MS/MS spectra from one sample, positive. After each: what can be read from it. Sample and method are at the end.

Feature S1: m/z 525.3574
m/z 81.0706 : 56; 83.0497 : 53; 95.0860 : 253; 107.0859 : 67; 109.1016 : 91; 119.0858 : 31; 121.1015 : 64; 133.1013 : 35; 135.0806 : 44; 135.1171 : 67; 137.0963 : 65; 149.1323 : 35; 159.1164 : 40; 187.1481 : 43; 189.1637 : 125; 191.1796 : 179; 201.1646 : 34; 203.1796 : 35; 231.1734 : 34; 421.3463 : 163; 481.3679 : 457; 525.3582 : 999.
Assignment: Tentative composition C33H49O5+. Eluted at 8.0 min.
Peak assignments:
- 525.3582: C33H49O5+ precursor
- 481.3679: C32H49O3+ (CO2 lost)
- 421.3463: C30H45O+
- 203.1796: C15H23+
- 201.1646: C15H21+
- 191.1796: C14H23+
- 189.1637: C14H21+
- 187.1481: C14H19+
- 159.1164: C12H15+
- 149.1323: C11H17+
- 137.0963: C9H13O+
- 135.1171: C10H15+
- 135.0806: C9H11O+
- 133.1013: C10H13+
- 121.1015: C9H13+
- 119.0858: C9H11+
- 109.1016: C8H13+
- 107.0859: C8H11+
- 95.0860: C7H11+
- 83.0497: C5H7O+
- 81.0706: C6H9+

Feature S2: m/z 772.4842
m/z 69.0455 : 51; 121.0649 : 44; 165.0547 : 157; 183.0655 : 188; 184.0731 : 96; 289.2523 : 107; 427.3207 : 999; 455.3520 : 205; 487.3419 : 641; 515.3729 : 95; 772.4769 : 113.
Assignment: Ion C40H70NO13+, likely [M+NH4]+ of C40H66O13; structure open. A better scan would help confirm this. Eluted at 8.0 min.
Peak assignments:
- 772.4769: C40H70NO13+ precursor
- 515.3729: C32H51O5+
- 487.3419: C30H47O5+
- 455.3520: C30H47O3+
- 427.3207: C28H43O3+
- 289.2523: C20H33O+
- 183.0655: C9H11O4+
- 165.0547: C9H9O3+
- 121.0649: C8H9O+

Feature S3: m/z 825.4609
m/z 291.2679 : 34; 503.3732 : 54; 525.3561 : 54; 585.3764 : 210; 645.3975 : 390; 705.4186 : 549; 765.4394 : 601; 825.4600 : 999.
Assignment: Tentative composition C41H70NaO15+. Eluted at 8.0 min.
Peak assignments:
- 825.4600: C41H70NaO15+ precursor
- 765.4394: C39H66NaO13+ (C2H4O2 lost)
- 705.4186: C37H62NaO11+
- 645.3975: C35H58NaO9+
- 585.3764: C33H54NaO7+
- 525.3561: C31H50NaO5+

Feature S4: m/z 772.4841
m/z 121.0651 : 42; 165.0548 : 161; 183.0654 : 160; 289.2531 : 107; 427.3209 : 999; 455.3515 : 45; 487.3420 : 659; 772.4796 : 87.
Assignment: Tentative composition C40H70NO13+. A better scan would help confirm this. Eluted at 8.0 min.
Peak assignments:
- 772.4796: C40H70NO13+ precursor
- 487.3420: C30H47O5+
- 455.3515: C30H47O3+
- 427.3209: C28H43O3+
- 289.2531: C20H33O+
- 183.0654: C9H11O4+
- 165.0548: C9H9O3+
- 121.0651: C8H9O+

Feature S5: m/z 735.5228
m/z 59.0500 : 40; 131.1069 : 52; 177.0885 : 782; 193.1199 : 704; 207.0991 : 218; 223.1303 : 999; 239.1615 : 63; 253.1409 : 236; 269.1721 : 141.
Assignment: By mass alone: 131.1069 C7H15O2+. Candidate ion formulas, none certain: C37H76NaO12+ 0.24. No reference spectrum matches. Eluted at 8.0 min.

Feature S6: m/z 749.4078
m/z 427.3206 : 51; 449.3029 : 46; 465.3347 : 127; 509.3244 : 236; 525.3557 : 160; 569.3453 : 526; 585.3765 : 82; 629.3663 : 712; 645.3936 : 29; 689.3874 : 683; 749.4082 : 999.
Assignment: Ion C38H62NaO13+, likely [M+Na]+ of C38H62O13; structure open. Eluted at 8.0 min.
Peak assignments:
- 749.4082: C38H62NaO13+ precursor
- 689.3874: C36H58NaO11+ (C2H4O2 lost)
- 629.3663: C34H54NaO9+
- 585.3765: C33H54NaO7+
- 569.3453: C32H50NaO7+
- 525.3557: C31H50NaO5+
- 509.3244: C30H46NaO5+
- 465.3347: C29H46NaO3+
- 449.3029: C28H42NaO3+

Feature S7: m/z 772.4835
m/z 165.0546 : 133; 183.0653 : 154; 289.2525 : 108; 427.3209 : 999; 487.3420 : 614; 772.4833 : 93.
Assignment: Tentative composition C40H70NO13+. A better scan would help confirm this. Eluted at 8.0 min.
Peak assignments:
- 772.4833: C40H70NO13+ precursor
- 487.3420: C30H47O5+
- 427.3209: C28H43O3+
- 289.2525: C20H33O+
- 183.0653: C9H11O4+
- 165.0546: C9H9O3+

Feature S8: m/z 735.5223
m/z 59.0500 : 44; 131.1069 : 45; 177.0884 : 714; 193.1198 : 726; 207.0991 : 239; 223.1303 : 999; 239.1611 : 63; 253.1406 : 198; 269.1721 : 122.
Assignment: Candidate ion formulas, none certain: C37H76NaO12+ 0.16. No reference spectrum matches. Eluted at 8.0 min.

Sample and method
Organism: Betula populifolia
Instrument: Orbitrap Fusion
Setting: botanical garden, adult live plants
Material: leaf
Project: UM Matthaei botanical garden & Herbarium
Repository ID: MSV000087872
